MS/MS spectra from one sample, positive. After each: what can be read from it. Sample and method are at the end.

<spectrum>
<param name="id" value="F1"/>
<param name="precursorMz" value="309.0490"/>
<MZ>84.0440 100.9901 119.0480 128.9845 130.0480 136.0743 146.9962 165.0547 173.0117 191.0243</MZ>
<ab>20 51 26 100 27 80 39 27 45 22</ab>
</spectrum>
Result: Reads as calcium adduct ion (CaC10H16NO6Na+). RT 0.3 min.

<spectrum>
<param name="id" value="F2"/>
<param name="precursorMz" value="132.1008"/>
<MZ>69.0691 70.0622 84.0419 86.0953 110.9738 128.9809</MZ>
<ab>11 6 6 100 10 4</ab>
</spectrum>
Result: [M+H]+ of C6H13NO2; a weak lead is Leucine, CC(C)CC(N)C(=O)O or something close to it. Class: Carboxylic acids and derivatives. RT 0.4 min.
Structure candidates for C6H13NO2 [M+H]+, most likely first: Leucine, CC(C)CC(N)C(=O)O: 0.61 | Isoleucine, CCC(C)C(N)C(=O)O: 0.05 | something else: 0.34
Peaks: m/z 86.0953 C5H12N+ (loss of CH2O2) | m/z 84.0419 C4H6NO+ (loss of C2H8O) | m/z 69.0691 C5H9+ (loss of CH5NO2)

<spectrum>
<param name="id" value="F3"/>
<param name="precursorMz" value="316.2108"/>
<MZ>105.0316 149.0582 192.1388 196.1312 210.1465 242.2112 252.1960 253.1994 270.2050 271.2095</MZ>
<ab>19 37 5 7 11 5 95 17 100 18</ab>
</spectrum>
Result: Ion formula probably C16H30NO5+. RT 3.4 min.
Peaks: m/z 270.2050 C15H28NO3+ (loss of CH2O2) | m/z 252.1960 C15H26NO2+ (loss of CH2O2 + H2O) | m/z 242.2112 C14H28NO2+ (loss of C2H2O3) | m/z 210.1465 C12H20NO2+ (loss of C4H10O3) | m/z 196.1312 C11H18NO2+ (loss of C5H12O3) | m/z 149.0582 C9H9O2+ (loss of C7H21NO3) | m/z 105.0316 C7H5O+

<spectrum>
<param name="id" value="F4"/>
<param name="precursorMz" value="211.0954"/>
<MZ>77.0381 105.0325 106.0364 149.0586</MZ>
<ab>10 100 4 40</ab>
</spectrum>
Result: [M+H]+ of C11H14O4, probably 2-(2-Hydroxyethoxy)ethyl benzoate, O=C(OCCOCCO)c1ccccc1. Class: Benzene and substituted derivatives. RT 3.8 min.
Structure candidates for C11H14O4 [M+H]+, most likely first: 2-(2-Hydroxyethoxy)ethyl benzoate, O=C(OCCOCCO)c1ccccc1: 0.74 | something else: 0.26
Peaks: m/z 149.0586 C9H9O2+ (*CCOC(=O)c1ccccc1) | m/z 105.0325 C7H5O+ benzoyl | m/z 77.0381 C6H5+ phenyl

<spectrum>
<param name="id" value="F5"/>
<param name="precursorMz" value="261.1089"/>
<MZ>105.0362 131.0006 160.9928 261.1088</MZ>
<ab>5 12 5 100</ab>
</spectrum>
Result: Composition C13H18NaO4+; not identified further. This ion alone may not settle the call. RT 4.4 min.

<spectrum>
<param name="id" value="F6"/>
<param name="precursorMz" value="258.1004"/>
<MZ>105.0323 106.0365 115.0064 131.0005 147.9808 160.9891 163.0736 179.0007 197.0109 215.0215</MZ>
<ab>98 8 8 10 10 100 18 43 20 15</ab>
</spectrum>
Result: Likely metal adduct ion. RT 4.5 min.

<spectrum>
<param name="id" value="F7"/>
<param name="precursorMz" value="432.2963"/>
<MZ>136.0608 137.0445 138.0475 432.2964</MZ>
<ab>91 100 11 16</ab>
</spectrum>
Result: Ion C23H38N5O3+, likely [M+H]+ of C23H37N5O3; structure open. A better scan would help confirm this. RT 5.2 min.
Structure candidates for C23H37N5O3 [M+H]+, most likely first: O=C(O)CCCCCCCCCCCCCCCCC(=O)Nc1ncnc2nc[nH]c12 (in silico): 0.12 | something else: 0.88
Peaks: m/z 432.2964 C23H38N5O3+ (precursor) | m/z 137.0445 C5H5N4O+ | m/z 136.0608 C5H6N5+

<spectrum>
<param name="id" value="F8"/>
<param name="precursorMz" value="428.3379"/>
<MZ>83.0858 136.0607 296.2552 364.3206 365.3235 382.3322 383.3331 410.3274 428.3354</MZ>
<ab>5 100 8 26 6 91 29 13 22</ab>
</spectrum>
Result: Ion formula probably C24H46NO5+. A better scan would help confirm this. RT 5.3 min.
Peaks: m/z 428.3354 C24H46NO5+ (precursor) | m/z 410.3274 C24H44NO4+ (loss of H2O) | m/z 382.3322 C23H44NO3+ (loss of CH2O2) | m/z 364.3206 C23H42NO2+ (loss of CH2O2 + H2O) | m/z 296.2552 C18H34NO2+ (loss of C6H12O3) | m/z 136.0607 C4H10NO4+ | m/z 83.0858 C6H11+

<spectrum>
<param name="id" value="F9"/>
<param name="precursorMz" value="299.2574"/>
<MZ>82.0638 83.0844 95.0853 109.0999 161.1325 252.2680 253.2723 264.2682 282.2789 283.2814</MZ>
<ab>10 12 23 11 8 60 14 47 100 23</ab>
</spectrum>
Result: Composition C18H35O3+; not identified further. A better scan would help confirm this. Much of the strong signal is not assigned to this ion. RT 5.9 min.

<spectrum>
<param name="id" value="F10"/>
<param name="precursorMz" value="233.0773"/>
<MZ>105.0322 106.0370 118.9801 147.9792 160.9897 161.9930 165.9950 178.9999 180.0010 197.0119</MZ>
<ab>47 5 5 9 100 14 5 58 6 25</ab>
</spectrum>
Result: Composition C11H14NaO4+; not identified further. Much of the strong signal is not assigned to this ion. RT 6.4 min.

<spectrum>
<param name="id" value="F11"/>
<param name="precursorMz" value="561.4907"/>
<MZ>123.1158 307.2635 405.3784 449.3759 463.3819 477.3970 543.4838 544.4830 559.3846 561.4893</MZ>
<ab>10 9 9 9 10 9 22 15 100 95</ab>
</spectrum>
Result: Ion formula probably C36H65O4+. A better scan would help confirm this. RT 6.5 min.

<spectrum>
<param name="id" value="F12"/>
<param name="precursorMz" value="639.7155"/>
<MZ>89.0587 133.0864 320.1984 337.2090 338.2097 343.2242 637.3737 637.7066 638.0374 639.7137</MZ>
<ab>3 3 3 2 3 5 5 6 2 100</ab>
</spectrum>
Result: Low-mass fragments fit 89.0587 C4H9O2+. Often a marker: 89.0587 (polyethylene glycol unit); isomers are possible. RT 6.6 min.

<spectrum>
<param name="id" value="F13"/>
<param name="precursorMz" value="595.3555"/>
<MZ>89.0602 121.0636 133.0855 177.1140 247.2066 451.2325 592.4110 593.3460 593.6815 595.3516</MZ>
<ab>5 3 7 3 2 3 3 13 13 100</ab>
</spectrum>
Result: Low-mass fragments fit 89.0602 C4H9O2+. Often a marker: 89.0602 (polyethylene glycol unit); isomers are possible. RT 6.6 min.

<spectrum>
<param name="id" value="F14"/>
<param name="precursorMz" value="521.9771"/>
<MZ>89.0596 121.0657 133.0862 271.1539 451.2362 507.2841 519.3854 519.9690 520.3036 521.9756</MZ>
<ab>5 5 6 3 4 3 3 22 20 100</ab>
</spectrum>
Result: Low-mass fragments fit 89.0596 C4H9O2+. Often a marker: 89.0596 (polyethylene glycol unit); isomers are possible. RT 6.6 min.

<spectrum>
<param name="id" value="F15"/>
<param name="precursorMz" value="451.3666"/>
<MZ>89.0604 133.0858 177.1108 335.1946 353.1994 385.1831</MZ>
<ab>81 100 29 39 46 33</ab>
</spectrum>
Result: Ion formula probably C24H51O7+. A better scan would help confirm this. RT 6.8 min.
Structure candidates for C24H50O7 [M+H]+, most likely first: Hexaethylene glycol monododecyl ether, CCCCCCCCCCCCOCCOCCOCCOCCOCCOCCO: 0.30 | something else: 0.70

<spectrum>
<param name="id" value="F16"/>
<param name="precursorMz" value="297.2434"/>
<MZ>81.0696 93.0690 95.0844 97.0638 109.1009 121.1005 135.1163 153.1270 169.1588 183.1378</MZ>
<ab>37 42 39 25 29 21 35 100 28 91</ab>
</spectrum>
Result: Composition C18H33O3+; not identified further. RT 6.8 min.
Peaks: m/z 183.1378 C11H19O2+ (loss of C7H14O) | m/z 169.1588 C11H21O+ (loss of C7H12O2) | m/z 153.1270 C10H17O+ (loss of C8H16O2) | m/z 135.1163 C10H15+ (loss of C8H18O3) | m/z 121.1005 C9H13+ (loss of C9H20O3) | m/z 109.1009 C8H13+ (loss of C10H20O3) | m/z 97.0638 C6H9O+ | m/z 95.0844 C7H11+ | m/z 93.0690 C7H9+ | m/z 81.0696 C6H9+

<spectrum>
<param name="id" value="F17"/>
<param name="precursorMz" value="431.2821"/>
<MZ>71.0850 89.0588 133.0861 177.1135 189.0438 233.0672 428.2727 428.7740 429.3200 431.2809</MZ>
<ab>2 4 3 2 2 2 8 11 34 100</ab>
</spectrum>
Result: Low-mass fragments fit 89.0588 C4H9O2+, 71.0850 C5H11+. RT 6.9 min.

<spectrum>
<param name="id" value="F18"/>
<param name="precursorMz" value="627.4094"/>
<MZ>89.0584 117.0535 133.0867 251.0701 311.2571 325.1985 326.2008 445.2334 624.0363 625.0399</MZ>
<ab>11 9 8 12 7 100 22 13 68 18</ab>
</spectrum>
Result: Ion formula probably C32H60NaO10+. A better scan would help confirm this. RT 7.2 min.
Peaks: m/z 445.2334 C20H38NaO9+ (loss of C12H22O) | m/z 311.2571 C19H35O3+ | m/z 133.0867 C6H13O3+ | m/z 117.0535 C5H9O3+ | m/z 89.0584 C4H9O2+

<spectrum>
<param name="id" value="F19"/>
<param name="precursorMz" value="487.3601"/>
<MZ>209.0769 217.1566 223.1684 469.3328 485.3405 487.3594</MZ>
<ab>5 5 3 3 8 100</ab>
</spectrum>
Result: Ion C25H52NaO7+, likely [M+Na]+ of C25H52O7; structure open. Class: Organooxygen compounds. This ion alone may not settle the call. RT 7.4 min.
Peaks: m/z 487.3594 C25H52NaO7+ (precursor) | m/z 223.1684 C14H23O2+

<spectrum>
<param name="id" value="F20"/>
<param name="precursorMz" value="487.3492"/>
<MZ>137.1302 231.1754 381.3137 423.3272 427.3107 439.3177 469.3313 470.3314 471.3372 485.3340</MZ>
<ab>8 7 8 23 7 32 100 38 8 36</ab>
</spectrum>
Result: Precursor loses H2O to 469.3313, CH2O2 + H2O to 423.3272. RT 7.5 min.

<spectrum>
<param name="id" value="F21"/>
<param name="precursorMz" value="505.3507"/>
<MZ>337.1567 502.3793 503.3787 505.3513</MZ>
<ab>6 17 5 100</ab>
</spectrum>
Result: Ion formula probably C30H49O6+. This ion alone may not settle the call. RT 7.7 min.

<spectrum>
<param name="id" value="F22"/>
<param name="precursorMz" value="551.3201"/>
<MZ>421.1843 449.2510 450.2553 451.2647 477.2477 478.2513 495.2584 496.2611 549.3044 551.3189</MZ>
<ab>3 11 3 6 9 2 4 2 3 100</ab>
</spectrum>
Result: Formula candidates: C30H47O9+ (100% of fragment height). RT 8.1 min.

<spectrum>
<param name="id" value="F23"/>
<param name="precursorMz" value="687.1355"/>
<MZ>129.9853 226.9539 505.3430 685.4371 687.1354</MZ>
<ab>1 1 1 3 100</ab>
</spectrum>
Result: Likely inorganic or metal-containing ion. A better scan would help confirm this. RT 11.5 min.

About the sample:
Species: Homo sapiens
Mass spectrometer: maXis
Sample metadata: method: C18 RP-UHPLC, positive, Bruker maXis Impact; material: vaginal swab; clinical group: pregnant; treatment: before probiotic supplement
Study: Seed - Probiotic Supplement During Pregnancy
